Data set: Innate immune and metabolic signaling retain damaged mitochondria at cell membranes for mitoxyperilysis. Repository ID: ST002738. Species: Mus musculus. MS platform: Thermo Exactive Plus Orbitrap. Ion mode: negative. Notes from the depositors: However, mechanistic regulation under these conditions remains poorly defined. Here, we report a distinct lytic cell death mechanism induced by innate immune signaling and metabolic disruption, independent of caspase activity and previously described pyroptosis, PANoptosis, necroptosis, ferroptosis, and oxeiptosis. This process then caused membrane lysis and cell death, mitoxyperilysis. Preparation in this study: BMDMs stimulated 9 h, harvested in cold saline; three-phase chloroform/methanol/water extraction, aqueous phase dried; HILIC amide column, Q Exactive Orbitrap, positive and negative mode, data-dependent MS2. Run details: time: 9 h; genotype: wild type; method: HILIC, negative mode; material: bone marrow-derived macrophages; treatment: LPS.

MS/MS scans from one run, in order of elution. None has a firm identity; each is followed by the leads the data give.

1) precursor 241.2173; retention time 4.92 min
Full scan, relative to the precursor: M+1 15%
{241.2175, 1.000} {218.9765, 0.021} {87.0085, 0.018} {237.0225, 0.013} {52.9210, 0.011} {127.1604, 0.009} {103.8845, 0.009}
Ion formula probably C15H29O2-.

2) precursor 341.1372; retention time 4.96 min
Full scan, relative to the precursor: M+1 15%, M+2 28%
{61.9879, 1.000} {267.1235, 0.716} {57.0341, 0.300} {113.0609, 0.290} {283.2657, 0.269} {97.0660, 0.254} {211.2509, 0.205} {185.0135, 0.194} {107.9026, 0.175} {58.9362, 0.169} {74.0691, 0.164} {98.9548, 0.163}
By mass alone: 113.0609 C6H9O2-, 97.0660 C6H9O-, 57.0341 C3H5O-.

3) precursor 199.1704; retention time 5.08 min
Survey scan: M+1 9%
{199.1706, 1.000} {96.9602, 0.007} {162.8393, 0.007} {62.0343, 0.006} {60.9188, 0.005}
Composition C12H23O2-; not identified further.
